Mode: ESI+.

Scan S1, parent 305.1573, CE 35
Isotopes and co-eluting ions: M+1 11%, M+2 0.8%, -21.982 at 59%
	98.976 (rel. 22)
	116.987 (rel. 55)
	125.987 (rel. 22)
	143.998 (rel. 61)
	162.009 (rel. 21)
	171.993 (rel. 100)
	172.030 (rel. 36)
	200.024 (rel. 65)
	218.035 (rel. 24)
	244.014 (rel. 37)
Composition C12H26NaO7+; not identified further. This ion alone may not settle the call. Some main peaks are unassigned, so the spectrum may be mixed. It comes off at 322 s.

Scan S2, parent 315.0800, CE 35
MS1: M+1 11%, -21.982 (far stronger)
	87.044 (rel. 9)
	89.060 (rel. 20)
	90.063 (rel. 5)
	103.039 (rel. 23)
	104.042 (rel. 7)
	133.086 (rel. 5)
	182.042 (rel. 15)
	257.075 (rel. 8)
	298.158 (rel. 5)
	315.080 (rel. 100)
[M+Na]+ of C10H16N2O8; best candidate, uncertain: EDTA, O=C(O)CN(CCN(CC(=O)O)CC(=O)O)CC(=O)O. It comes off at 324 s.
Chance of each structure for C10H16N2O8 [M+Na]+: 0.52 EDTA, O=C(O)CN(CCN(CC(=O)O)CC(=O)O)CC(=O)O; 0.07 O=CC(O)N(CCN(CC(=O)O)CC(=O)O)CC(=O)O; 0.04 C=C(OO)N(CCN(CC(=O)O)CC(=O)O)C(=C)OO; 0.37 none of these
Assigned peaks: m/z 87.044 C4H7O2+; m/z 89.060 C4H9O2+; m/z 103.039 C4H7O3+; m/z 133.086 C6H13O3+ (loss of C4H3N2NaO5); m/z 182.042 C6H9NNaO4+ (loss of C4H7NO4); m/z 257.075 C8H14N2NaO6+ (loss of C2H2O2); m/z 315.080 C10H16N2NaO8+ precursor

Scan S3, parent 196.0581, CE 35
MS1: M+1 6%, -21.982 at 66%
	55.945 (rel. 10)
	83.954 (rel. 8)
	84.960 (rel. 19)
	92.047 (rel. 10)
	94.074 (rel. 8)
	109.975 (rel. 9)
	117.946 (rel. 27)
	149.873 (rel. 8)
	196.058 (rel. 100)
Composition C7H11NNaO4+; not identified further. This ion alone may not settle the call. It comes off at 325 s.

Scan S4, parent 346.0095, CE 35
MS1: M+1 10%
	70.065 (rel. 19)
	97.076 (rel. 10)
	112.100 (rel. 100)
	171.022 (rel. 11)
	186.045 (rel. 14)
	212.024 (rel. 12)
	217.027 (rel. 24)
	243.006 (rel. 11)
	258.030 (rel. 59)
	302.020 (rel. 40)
Mass differences fit CO2 to 302.020. By mass alone: 97.076 C5H9N2+, 70.065 C4H8N+. It comes off at 329 s.

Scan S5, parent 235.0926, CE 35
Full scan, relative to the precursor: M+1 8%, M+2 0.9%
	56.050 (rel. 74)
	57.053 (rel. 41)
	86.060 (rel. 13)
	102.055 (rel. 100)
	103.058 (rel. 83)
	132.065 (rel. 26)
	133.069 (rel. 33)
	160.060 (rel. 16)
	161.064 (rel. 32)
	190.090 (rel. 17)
[M+H]+ of C8H14N2O6; best candidate, uncertain: Ethylenediaminetriacetic acid, O=C(O)CNCCN(CC(=O)O)CC(=O)O. It comes off at 329 s.
Chance of each structure for C8H14N2O6 [M+H]+: 0.70 Ethylenediaminetriacetic acid, O=C(O)CNCCN(CC(=O)O)CC(=O)O; 0.30 none of these
Assigned peaks: m/z 56.050 C3H6N+ (loss of C5H9NO6); m/z 86.060 C4H8NO+ (loss of C4H7NO5); m/z 102.055 C4H8NO2+ (loss of C4H7NO4); m/z 132.065 C5H10NO3+ (loss of C3H5NO3); m/z 160.060 C6H10NO4+ (loss of C2H5NO2)

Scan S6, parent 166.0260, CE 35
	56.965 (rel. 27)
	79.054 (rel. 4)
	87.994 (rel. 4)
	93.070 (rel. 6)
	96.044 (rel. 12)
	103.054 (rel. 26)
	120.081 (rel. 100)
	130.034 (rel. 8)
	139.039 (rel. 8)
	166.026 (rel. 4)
Unassigned. It comes off at 332 s.

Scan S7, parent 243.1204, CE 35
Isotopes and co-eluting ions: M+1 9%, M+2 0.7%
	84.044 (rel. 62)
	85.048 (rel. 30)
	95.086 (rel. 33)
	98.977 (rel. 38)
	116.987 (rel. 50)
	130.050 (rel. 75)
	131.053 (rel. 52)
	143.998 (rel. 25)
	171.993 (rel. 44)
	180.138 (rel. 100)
Composition C10H20NaO5+; not identified further. This ion alone may not settle the call. Some main peaks are unassigned, so the spectrum may be mixed. It comes off at 334 s.

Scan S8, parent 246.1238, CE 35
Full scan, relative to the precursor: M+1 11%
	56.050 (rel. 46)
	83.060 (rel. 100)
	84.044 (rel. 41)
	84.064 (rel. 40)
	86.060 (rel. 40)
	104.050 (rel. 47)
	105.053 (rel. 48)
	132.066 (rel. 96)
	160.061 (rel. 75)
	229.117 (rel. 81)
[M+H]+ of C13H15N3O2; best candidate, uncertain: 4-Acetamidoantipyrine, CC(=O)Nc1c(C)n(C)n(-c2ccccc2)c1=O. It comes off at 334 s.
Chance of each structure for C13H15N3O2 [M+H]+: 0.58 4-Acetamidoantipyrine, CC(=O)Nc1c(C)n(C)n(-c2ccccc2)c1=O; 0.42 none of these
Assigned peaks: m/z 56.050 C3H6N+ (loss of C10H10N2O2); m/z 83.060 C4H7N2+ (loss of C9H9NO2); m/z 84.044 C4H6NO+ (loss of C9H10N2O); m/z 86.060 C4H8NO+ (loss of C9H8N2O); m/z 104.050 C7H6N+ (loss of C6H10N2O2)

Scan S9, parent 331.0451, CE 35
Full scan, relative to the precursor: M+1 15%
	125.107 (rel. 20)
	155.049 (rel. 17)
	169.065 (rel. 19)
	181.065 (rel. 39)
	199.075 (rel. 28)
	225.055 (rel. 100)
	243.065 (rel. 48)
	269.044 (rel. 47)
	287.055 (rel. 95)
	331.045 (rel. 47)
Likely calcium adduct ion: CaC10H15N2O8+. It comes off at 339 s.

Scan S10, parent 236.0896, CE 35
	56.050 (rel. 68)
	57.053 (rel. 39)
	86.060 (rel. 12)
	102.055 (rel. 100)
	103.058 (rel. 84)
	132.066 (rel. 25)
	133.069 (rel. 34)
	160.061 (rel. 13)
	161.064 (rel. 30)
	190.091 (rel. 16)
By mass alone: 160.061 C6H10NO4+, 132.066 C5H10NO3+, 102.055 C4H8NO2+, 86.060 C4H8NO+, 56.050 C3H6N+. The spectrum may be mixed. It comes off at 345 s.

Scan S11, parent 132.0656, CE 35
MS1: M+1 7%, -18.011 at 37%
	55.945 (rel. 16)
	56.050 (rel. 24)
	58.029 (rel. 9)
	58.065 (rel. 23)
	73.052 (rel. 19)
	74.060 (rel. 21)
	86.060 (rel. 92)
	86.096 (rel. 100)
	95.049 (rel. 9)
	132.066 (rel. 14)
Composition C5H10NO3+; not identified further. Possibly formed in the source. It comes off at 347 s.
Assigned peaks: m/z 56.050 C3H6N+ (loss of C2H4O3); m/z 58.029 C2H4NO+ (loss of C3H6O2); m/z 58.065 C3H8N+ (loss of C2H2O3); m/z 74.060 C3H8NO+ (loss of C2H2O2); m/z 86.060 C4H8NO+ (loss of CH2O2); m/z 132.066 C5H10NO3+ precursor

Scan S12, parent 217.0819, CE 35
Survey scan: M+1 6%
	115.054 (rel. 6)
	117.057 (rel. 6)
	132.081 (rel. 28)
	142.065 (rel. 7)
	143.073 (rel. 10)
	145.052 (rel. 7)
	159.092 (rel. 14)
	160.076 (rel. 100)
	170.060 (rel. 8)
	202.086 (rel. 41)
Composition C8H13N2O5+; not identified further. A better scan would help confirm this. Some main peaks are unassigned, so the spectrum may be mixed. It comes off at 351 s.

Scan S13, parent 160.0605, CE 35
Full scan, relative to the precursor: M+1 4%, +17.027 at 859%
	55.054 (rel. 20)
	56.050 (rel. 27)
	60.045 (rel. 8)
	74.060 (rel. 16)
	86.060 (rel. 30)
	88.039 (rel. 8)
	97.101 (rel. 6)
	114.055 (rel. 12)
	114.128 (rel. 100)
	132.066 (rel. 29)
Ion formula probably C6H10NO4+. Class: Carboxylic acids and derivatives. Possibly formed in the source. It comes off at 355 s.
Assigned peaks: m/z 55.054 C4H7+ (loss of C2H3NO4); m/z 56.050 C3H6N+ (loss of C3H4O4); m/z 60.045 C2H6NO+ (loss of C4H4O3); m/z 74.060 C3H8NO+ (loss of C3H2O3); m/z 86.060 C4H8NO+ (loss of C2H2O3); m/z 88.039 C3H6NO2+ (loss of C3H4O2); m/z 114.055 C5H8NO2+ (loss of CH2O2); m/z 132.066 C5H10NO3+ (loss of CO)

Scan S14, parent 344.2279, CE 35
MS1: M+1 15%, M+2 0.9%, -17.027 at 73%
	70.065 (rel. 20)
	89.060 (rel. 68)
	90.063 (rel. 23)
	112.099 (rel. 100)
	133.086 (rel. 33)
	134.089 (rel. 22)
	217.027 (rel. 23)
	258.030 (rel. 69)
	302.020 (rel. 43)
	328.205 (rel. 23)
Ion formula probably C14H34NO8+. Some main peaks are unassigned, so the spectrum may be mixed. It comes off at 358 s.

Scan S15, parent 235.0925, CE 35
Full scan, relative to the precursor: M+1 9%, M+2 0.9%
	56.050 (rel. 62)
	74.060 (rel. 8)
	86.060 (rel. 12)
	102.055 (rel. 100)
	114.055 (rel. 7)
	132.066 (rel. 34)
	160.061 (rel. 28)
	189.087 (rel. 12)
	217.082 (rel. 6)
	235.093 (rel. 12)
Likely Ethylenediaminetriacetic acid, O=C(O)CNCCN(CC(=O)O)CC(=O)O (C8H14N2O6, [M+H]+). Class: Carboxylic acids and derivatives. It comes off at 360 s.
Chance of each structure for C8H14N2O6 [M+H]+: 0.71 Ethylenediaminetriacetic acid, O=C(O)CNCCN(CC(=O)O)CC(=O)O; 0.29 none of these
Assigned peaks: m/z 56.050 C3H6N+ (loss of C5H9NO6); m/z 74.060 C3H8NO+ (loss of C5H7NO5); m/z 86.060 C4H8NO+ (loss of C4H7NO5); m/z 102.055 C4H8NO2+ (piece *CCNCC(=O)O); m/z 114.055 C5H8NO2+ (loss of C3H7NO4); m/z 132.066 C5H10NO3+ (loss of C3H5NO3); m/z 160.061 C6H10NO4+ (piece *CCN(CC(=O)O)CC(=O)O); m/z 189.087 C7H13N2O4+ (loss of CH2O2); m/z 217.082 C8H13N2O5+ (loss of H2O); m/z 235.093 C8H15N2O6+ precursor

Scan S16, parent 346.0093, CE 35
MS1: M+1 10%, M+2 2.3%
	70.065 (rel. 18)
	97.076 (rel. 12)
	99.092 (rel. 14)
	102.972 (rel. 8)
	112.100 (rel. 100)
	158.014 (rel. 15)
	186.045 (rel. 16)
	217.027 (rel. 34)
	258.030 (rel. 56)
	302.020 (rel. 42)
Mass differences fit CO2 to 302.020. By mass alone: 99.092 C5H11N2+, 97.076 C5H9N2+, 70.065 C4H8N+. It comes off at 372 s.

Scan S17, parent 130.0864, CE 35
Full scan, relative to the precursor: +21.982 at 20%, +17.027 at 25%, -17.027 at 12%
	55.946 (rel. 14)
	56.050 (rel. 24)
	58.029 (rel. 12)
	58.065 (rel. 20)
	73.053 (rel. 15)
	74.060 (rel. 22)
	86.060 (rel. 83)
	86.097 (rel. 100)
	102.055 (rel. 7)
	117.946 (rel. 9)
Likely formula C6H11NO2 ([M+H]+, ion C6H12NO2+). It comes off at 376 s.
Assigned peaks: m/z 56.050 C3H6N+ (loss of C3H6O2); m/z 58.029 C2H4NO+ (loss of C4H8O); m/z 58.065 C3H8N+ (loss of C3H4O2); m/z 74.060 C3H8NO+ (loss of C3H4O); m/z 86.060 C4H8NO+ (loss of C2H4O); m/z 86.097 C5H12N+ (loss of CO2); m/z 102.055 C4H8NO2+ (loss of C2H4)

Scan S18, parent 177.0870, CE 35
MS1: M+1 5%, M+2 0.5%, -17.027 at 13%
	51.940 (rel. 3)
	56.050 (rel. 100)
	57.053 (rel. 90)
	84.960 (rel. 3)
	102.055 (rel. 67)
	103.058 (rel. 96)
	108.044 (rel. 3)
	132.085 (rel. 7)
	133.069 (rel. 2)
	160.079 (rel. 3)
Likely Ethylenediaminediacetic acid, O=C(O)CNCCNCC(=O)O (C6H12N2O4, [M+H]+). Some main peaks are unassigned, so the spectrum may be mixed. It comes off at 381 s.

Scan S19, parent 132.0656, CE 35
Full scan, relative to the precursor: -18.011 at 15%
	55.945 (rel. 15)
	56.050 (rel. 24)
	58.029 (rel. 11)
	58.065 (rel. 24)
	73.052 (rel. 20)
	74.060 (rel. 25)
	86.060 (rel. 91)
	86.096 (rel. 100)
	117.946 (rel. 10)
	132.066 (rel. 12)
Composition C5H10NO3+; not identified further. Possibly formed in the source. It comes off at 382 s.
Assigned peaks: m/z 56.050 C3H6N+ (loss of C2H4O3); m/z 58.029 C2H4NO+ (loss of C3H6O2); m/z 58.065 C3H8N+ (loss of C2H2O3); m/z 74.060 C3H8NO+ (loss of C2H2O2); m/z 86.060 C4H8NO+ (loss of CH2O2); m/z 132.066 C5H10NO3+ precursor

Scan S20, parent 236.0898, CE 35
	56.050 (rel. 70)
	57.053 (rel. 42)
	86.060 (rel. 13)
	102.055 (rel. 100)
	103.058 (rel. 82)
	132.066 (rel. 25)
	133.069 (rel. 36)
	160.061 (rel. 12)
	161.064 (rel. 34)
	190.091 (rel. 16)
By mass alone: 160.061 C6H10NO4+, 132.066 C5H10NO3+, 102.055 C4H8NO2+, 86.060 C4H8NO+, 56.050 C3H6N+. The spectrum may be mixed. It comes off at 383 s.

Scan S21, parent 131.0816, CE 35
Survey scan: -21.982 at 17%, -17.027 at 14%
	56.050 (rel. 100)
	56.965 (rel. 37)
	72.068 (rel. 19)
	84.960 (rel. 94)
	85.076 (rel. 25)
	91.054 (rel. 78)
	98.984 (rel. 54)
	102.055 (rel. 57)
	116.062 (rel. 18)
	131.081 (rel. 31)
Likely formula C5H10N2O2 ([M+H]+, ion C5H11N2O2+). Some main peaks are unassigned, so the spectrum may be mixed. It comes off at 383 s.

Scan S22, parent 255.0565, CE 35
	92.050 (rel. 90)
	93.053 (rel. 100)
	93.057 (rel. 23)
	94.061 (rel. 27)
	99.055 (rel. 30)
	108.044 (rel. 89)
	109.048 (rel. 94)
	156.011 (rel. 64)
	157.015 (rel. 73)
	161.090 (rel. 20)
By mass alone: 108.044 C6H6NO+, 99.055 C4H7N2O+, 92.050 C6H6N+. The spectrum may be mixed. It comes off at 384 s.

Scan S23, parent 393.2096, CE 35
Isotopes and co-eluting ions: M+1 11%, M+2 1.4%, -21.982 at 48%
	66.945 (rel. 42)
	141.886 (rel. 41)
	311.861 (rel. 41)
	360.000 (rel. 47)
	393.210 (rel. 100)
Composition C16H34NaO9+; not identified further. This ion alone may not settle the call. Some main peaks are unassigned, so the spectrum may be mixed. It comes off at 387 s.

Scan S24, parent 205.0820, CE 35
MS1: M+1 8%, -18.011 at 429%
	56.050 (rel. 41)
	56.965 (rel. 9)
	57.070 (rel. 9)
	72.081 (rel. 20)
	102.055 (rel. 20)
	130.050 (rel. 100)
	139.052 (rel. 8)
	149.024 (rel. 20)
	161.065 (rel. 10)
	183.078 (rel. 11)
Likely formula C7H12N2O5 ([M+H]+, ion C7H13N2O5+). It comes off at 387 s.
Chance of each structure for C7H12N2O5 [M+H]+: 0.18 O=CN(CCNCC(=O)O)CC(=O)O (in silico); 0.04 glycyl-glutamate, NCC(=O)NC(CCC(=O)O)C(=O)O; 0.78 none of these
Assigned peaks: m/z 56.050 C3H6N+ (loss of C4H7NO5); m/z 57.070 C4H9+ (loss of C3H4N2O5); m/z 72.081 C4H10N+ (loss of C3H3NO5); m/z 102.055 C4H8NO2+ (loss of C3H5NO3); m/z 130.050 C5H8NO3+ (loss of C2H5NO2)

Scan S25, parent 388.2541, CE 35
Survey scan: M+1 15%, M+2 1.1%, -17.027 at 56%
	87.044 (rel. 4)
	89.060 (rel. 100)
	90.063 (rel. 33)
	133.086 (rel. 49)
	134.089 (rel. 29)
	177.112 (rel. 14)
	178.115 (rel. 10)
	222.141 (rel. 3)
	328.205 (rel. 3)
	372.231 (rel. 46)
Likely Octaethylene glycol, OCCOCCOCCOCCOCCOCCOCCOCCO (C16H34O9, [M+NH4]+). Class: Organooxygen compounds. It comes off at 389 s.
Chance of each structure for C16H34O9 [M+NH4]+: 0.79 Octaethylene glycol, OCCOCCOCCOCCOCCOCCOCCOCCO; 0.21 none of these
Assigned peaks: m/z 89.060 C4H9O2+ (piece *CCOCCO); m/z 133.086 C6H13O3+ (piece *CCOCCOCCO); m/z 177.112 C8H17O4+ (piece *CCOCCOCCOCCO)

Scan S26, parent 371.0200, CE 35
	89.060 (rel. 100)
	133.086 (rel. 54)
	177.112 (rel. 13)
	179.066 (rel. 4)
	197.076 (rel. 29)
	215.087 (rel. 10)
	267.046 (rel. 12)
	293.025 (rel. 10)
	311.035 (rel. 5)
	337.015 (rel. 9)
By mass alone: 133.086 C6H13O3+, 89.060 C4H9O2+. The spectrum may be mixed. It comes off at 389 s.

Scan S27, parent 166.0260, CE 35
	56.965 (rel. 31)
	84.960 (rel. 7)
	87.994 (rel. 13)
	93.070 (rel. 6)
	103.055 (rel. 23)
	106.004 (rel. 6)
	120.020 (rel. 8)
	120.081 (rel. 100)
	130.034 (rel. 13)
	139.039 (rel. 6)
Not annotated. It comes off at 394 s.

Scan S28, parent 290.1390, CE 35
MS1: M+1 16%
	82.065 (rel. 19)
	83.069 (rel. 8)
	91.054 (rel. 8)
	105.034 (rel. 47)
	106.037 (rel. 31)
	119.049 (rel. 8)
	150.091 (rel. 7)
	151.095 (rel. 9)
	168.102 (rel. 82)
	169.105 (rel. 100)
Composition C16H20NO4+; not identified further. It comes off at 394 s.
Assigned peaks: m/z 82.065 C5H8N+; m/z 91.054 C7H7+ (loss of C9H13NO4); m/z 105.034 C7H5O+ (loss of C9H15NO3); m/z 119.049 C8H7O+ (loss of C8H13NO3); m/z 150.091 C9H12NO+ (loss of C7H8O3); m/z 168.102 C9H14NO2+ (loss of C7H6O2)

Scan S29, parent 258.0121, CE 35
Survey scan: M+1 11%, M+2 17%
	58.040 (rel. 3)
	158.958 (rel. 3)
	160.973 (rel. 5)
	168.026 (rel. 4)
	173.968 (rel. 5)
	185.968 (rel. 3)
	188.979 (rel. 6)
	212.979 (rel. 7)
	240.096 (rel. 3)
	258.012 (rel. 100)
Reads as inorganic or metal-containing ion. It comes off at 398 s.

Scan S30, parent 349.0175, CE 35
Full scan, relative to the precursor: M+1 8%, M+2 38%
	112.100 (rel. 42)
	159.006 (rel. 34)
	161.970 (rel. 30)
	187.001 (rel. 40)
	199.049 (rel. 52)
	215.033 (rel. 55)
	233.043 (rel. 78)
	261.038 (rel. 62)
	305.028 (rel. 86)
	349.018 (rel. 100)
Mass differences fit CO2 to 305.028. It comes off at 399 s.

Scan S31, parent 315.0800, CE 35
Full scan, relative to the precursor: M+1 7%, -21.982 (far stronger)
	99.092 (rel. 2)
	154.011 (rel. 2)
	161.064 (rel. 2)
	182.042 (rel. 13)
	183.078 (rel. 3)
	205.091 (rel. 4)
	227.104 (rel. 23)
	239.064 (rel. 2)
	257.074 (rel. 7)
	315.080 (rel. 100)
Composition C10H16N2NaO8+; not identified further. It comes off at 400 s.

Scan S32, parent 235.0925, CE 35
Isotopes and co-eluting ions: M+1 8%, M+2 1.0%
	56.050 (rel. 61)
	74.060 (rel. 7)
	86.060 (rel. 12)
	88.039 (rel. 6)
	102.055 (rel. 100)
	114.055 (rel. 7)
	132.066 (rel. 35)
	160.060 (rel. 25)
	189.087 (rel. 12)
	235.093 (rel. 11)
Likely Ethylenediaminetriacetic acid, O=C(O)CNCCN(CC(=O)O)CC(=O)O (C8H14N2O6, [M+H]+). It comes off at 407 s.
Chance of each structure for C8H14N2O6 [M+H]+: 0.71 Ethylenediaminetriacetic acid, O=C(O)CNCCN(CC(=O)O)CC(=O)O; 0.29 none of these
Assigned peaks: m/z 56.050 C3H6N+ (loss of C5H9NO6); m/z 74.060 C3H8NO+ (loss of C5H7NO5); m/z 86.060 C4H8NO+ (loss of C4H7NO5); m/z 88.039 C3H6NO2+ (loss of C5H9NO4); m/z 102.055 C4H8NO2+ (piece *CCNCC(=O)O); m/z 114.055 C5H8NO2+ (loss of C3H7NO4); m/z 132.066 C5H10NO3+ (loss of C3H5NO3); m/z 160.060 C6H10NO4+ (piece *CCN(CC(=O)O)CC(=O)O); m/z 189.087 C7H13N2O4+ (loss of CH2O2); m/z 235.093 C8H15N2O6+ precursor

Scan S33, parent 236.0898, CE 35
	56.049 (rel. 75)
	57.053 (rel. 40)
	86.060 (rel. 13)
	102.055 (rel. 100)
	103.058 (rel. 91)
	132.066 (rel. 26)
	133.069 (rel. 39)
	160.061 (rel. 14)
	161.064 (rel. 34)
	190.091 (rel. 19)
By mass alone: 160.061 C6H10NO4+, 132.066 C5H10NO3+, 102.055 C4H8NO2+, 86.060 C4H8NO+, 56.049 C3H6N+. The spectrum may be mixed. It comes off at 410 s.

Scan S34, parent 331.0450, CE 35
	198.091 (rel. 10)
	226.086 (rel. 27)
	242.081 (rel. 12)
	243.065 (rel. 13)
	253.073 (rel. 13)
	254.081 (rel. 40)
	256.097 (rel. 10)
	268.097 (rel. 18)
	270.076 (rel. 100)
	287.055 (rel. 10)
Reads as metal adduct ion. The spectrum may be mixed. It comes off at 412 s.

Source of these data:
Acquired on: Thermo Orbitrap ID-X tribrid
Study design: Plasma metabolomics of adult COVID-19 patients to find metabolite changes linked to disease severity (non-severe outpatients versus severe hospitalized patients).
Run type: pooled QC
This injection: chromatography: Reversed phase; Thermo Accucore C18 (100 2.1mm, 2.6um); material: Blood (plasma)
Project: Metabolomics of COVID patients
Accession: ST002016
